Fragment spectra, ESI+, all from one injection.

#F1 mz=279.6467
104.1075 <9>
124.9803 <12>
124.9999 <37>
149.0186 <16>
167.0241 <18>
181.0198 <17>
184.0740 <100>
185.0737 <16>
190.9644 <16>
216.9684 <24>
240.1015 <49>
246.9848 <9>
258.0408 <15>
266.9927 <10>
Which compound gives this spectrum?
No confident formula. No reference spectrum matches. Observed at 5.7 min.

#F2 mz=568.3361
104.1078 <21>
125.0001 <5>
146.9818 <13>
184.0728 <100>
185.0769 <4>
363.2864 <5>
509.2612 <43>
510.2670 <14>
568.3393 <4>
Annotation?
Tentative composition C28H52NNaO7P+. Class: Glycerophospholipids. Observed at 6.0 min.
Peaks:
  568.3393 = C28H52NNaO7P+ (precursor)
  509.2612 = C25H43NaO7P+ loss of C3H9N
  146.9818 = C2H5NaO4P+

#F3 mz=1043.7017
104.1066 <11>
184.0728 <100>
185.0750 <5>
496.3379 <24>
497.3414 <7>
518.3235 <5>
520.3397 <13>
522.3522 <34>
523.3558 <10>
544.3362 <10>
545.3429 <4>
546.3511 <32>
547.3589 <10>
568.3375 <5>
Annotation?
Probably LPC 18:1, C26H52NO7P, as [2M+H]+. This ion alone may not settle the call. Observed at 6.0 min.
Peaks:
  184.0728 = C5H15NO4P+
  104.1066 = C5H14NO+

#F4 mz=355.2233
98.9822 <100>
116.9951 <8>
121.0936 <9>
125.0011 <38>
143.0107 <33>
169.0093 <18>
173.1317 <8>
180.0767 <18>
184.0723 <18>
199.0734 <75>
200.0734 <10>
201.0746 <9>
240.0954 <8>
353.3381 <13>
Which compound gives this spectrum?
Ion formula C16H36O6P+; adduct and structure open. A better scan would help confirm this. Observed at 6.1 min.

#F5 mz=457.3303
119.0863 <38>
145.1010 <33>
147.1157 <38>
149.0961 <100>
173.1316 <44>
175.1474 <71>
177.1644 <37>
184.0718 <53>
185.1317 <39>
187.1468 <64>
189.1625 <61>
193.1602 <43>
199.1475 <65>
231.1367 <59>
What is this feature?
Small ions: 173.1316 C13H17+, 149.0961 C10H13O+, 147.1157 C11H15+, 145.1010 C11H13+. No confident formula. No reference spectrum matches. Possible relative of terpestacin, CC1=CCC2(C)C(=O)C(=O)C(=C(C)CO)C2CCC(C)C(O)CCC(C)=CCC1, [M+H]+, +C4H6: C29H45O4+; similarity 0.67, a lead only. Observed at 6.1 min.

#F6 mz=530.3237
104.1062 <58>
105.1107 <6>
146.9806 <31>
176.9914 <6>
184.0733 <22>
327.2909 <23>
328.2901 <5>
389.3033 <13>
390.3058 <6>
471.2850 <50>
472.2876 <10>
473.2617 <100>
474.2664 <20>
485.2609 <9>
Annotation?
Ion formula C27H49NO7P+; adduct and structure open. Class: Glycerophospholipids. A better scan would help confirm this. Observed at 6.2 min.
Peaks:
  473.2617 = C24H42O7P+ loss of C3H7N
  471.2850 = C25H44O6P+ loss of C2H5NO
  389.3033 = C25H41O3+
  327.2909 = C23H37N+•
  184.0733 = C5H15NO4P+
  104.1062 = C5H14NO+

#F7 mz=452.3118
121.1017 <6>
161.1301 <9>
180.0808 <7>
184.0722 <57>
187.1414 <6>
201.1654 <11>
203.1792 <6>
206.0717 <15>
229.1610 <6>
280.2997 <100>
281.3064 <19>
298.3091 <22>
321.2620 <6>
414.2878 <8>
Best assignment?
Tentative composition C22H47NO6P+. Observed at 6.3 min.
Peaks:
  298.3091 = C19H40NO+
  280.2997 = C19H38N+
  203.1792 = C15H23+
  184.0722 = C5H15NO4P+

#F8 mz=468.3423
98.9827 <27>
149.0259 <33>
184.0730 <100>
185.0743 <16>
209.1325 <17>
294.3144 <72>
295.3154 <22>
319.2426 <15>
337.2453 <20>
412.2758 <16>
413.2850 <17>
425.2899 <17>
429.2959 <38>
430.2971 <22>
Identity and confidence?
Tentative composition C23H51NO6P+. A better scan would help confirm this. Observed at 6.5 min.

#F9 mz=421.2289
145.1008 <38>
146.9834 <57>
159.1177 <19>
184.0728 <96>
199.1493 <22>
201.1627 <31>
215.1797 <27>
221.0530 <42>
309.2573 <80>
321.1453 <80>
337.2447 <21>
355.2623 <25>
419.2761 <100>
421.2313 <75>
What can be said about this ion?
Small ions: 145.1008 C11H13+. No confident formula. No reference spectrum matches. Observed at 6.5 min.

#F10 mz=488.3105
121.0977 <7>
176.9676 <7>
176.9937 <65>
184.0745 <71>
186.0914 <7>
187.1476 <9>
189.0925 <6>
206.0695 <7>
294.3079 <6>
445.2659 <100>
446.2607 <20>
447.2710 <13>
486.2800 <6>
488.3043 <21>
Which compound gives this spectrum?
A weak lead: LPE O-18:1, C23H48NO6P, [M+Na]+. Observed at 6.6 min.

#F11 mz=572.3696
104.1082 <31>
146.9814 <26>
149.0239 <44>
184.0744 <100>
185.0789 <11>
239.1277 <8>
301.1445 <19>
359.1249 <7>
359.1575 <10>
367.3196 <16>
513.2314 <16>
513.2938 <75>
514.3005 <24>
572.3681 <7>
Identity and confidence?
A weak lead: LPC 22:4, C30H54NO7P, [M+H]+. Observed at 6.6 min.
Peaks:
  572.3681 = C30H55NO7P+ (precursor)
  514.3005 = C27H47O7P+•
  513.2938 = C27H46O7P+ loss of C3H9N
  367.3196 = C23H43O3+
  359.1249 = C16H24O7P+
  239.1277 = C13H19O4+
  184.0744 = C12H10NO+

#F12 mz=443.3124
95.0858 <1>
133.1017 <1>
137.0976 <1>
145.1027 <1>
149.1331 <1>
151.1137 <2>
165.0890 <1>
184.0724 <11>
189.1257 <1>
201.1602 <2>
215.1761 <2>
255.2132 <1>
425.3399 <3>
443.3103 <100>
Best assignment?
Small ions: 95.0858 C7H11+. No confident formula. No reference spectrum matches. Observed at 6.8 min.

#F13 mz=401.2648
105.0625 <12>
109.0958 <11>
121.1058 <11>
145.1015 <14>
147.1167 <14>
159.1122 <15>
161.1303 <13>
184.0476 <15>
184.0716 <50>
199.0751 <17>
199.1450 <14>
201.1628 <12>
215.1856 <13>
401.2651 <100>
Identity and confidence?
Small ions: 147.1167 C11H15+, 145.1015 C11H13+. No confident formula. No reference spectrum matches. Observed at 6.9 min.

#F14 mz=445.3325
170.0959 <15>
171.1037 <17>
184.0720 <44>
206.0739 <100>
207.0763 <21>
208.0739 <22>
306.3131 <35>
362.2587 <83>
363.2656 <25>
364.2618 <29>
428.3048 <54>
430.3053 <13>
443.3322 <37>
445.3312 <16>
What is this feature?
Mass differences fit NH3 to 428.3048. Small ions: 170.0959 C12H12N+. No confident formula. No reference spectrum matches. Observed at 6.9 min.

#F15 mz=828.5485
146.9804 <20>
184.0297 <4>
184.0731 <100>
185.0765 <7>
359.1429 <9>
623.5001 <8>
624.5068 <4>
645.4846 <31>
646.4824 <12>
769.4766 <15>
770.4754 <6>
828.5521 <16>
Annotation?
Tentative composition C46H80NNaO8P+. Class: Glycerophospholipids. Observed at 7.0 min.
Peaks:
  828.5521 = C46H80NNaO8P+ (precursor)
  769.4766 = C43H71NaO8P+ loss of C3H9N
  146.9804 = C2H5NaO4P+

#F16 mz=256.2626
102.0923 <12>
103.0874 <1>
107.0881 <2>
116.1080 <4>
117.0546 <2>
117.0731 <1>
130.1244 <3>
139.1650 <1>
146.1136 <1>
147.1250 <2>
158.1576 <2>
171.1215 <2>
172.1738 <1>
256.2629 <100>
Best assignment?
Tentative composition C16H34NO+. A better scan would help confirm this. Observed at 7.1 min.

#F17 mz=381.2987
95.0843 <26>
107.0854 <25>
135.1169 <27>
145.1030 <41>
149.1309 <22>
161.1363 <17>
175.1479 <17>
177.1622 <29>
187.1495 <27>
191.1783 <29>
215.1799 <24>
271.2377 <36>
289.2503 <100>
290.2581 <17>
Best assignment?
A weak lead: MG 20:3, C23H40O4, [M+H]+. Observed at 7.1 min.
Peaks:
  290.2581 = C20H34O+•
  289.2503 = C20H33O+ loss of C3H8O3
  191.1783 = C14H23+
  177.1622 = C13H21+
  175.1479 = C13H19+
  149.1309 = C11H17+
  135.1169 = C10H15+
  107.0854 = C8H11+
  95.0843 = C7H11+

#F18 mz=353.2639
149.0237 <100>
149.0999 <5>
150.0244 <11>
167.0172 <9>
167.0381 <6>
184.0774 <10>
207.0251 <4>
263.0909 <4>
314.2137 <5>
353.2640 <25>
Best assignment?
Tentative composition C19H38NaO4+. This ion alone may not settle the call. Observed at 7.1 min.

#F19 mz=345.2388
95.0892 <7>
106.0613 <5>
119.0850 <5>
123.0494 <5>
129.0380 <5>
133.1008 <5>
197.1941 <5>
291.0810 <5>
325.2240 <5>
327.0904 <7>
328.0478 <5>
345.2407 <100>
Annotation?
Tentative composition C20H34NaO3+. This ion alone may not settle the call. Observed at 7.3 min.

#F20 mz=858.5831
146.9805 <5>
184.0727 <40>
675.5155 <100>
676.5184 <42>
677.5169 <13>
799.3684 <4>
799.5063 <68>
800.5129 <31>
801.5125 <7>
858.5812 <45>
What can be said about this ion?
Tentative composition C48H84NNaO8P+. The selected precursor is its M+2 isotope peak. Observed at 7.4 min.

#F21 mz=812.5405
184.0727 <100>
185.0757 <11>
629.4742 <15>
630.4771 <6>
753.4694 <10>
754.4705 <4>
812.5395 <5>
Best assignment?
Tentative composition C42H80NNaO10P+. This ion alone may not settle the call. Observed at 7.7 min.

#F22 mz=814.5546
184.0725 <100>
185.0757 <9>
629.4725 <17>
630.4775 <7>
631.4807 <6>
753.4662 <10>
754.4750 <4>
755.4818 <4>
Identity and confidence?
A weak lead: PC 36:4;O2, C44H80NO10P, [M+H]+. Observed at 7.7 min.
Peaks:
  755.4818 = C41H72O10P+ loss of C3H9N
  631.4807 = C39H68O4P+
  184.0725 = C5H15NO4P+

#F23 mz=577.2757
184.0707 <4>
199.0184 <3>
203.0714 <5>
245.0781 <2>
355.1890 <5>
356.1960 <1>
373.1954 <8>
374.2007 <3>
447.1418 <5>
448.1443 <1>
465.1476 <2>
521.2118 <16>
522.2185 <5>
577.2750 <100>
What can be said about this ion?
Likely formula C32H42O8 ([M+Na]+, ion C32H42NaO8+). Observed at 7.7 min.
Peaks:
  577.2750 = C32H42NaO8+ (precursor)
  522.2185 = C28H35NaO8+•
  521.2118 = C28H34NaO8+ loss of C4H8
  465.1476 = C24H26NaO8+
  447.1418 = C24H24NaO7+
  355.1890 = C22H27O4+
  245.0781 = C12H14NaO4+

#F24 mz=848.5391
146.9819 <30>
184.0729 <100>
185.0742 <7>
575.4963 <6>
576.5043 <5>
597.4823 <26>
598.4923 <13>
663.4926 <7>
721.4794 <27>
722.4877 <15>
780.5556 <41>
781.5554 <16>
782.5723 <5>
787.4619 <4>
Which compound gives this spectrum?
Tentative composition C45H80NNaO10P+. This ion alone may not settle the call. Observed at 7.9 min.
Peaks:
  781.5554 = C44H80NO8P+•
  575.4963 = C35H68NaO4+
  146.9819 = C2H5NaO4P+

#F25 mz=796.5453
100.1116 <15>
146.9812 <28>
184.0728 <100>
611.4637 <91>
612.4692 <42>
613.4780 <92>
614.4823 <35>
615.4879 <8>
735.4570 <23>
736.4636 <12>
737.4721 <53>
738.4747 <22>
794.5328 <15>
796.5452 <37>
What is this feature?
Tentative composition C44H79NO9P+. A better scan would help confirm this. Observed at 8.0 min.
Peaks:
  796.5452 = C44H79NO9P+ (precursor)
  737.4721 = C41H70O9P+ loss of C3H9N
  736.4636 = C41H69O9P+•
  184.0728 = C5H15NO4P+
  100.1116 = C6H14N+

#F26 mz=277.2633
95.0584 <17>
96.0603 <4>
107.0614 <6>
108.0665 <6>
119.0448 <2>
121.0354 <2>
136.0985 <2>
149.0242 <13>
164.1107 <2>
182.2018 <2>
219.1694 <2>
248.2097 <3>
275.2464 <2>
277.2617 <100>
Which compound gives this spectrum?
Tentative composition C18H33N2+. A better scan would help confirm this. Observed at 8.1 min.

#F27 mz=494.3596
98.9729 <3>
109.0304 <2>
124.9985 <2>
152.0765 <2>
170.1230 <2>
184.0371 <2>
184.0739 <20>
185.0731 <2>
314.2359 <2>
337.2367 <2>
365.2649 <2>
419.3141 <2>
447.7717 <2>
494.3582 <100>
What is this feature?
Tentative composition C25H53NO6P+. Observed at 8.1 min.

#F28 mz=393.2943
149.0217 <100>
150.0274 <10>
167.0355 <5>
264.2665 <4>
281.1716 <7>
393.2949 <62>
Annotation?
Likely formula C22H42O4 ([M+Na]+, ion C22H42NaO4+). Observed at 8.2 min.

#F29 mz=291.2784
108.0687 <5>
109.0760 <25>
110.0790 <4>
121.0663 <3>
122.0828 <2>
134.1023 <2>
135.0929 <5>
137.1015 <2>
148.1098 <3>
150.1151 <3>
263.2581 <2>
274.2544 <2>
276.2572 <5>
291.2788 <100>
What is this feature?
Tentative composition C19H35N2+. Observed at 8.2 min.
Peaks:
  291.2788 = C19H35N2+ (precursor)
  150.1151 = C9H14N2+•
  122.0828 = C7H10N2+•
  109.0760 = C6H9N2+
  108.0687 = C6H8N2+•

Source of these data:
Source given for the study: animalia
MS platform: maXis
Preparation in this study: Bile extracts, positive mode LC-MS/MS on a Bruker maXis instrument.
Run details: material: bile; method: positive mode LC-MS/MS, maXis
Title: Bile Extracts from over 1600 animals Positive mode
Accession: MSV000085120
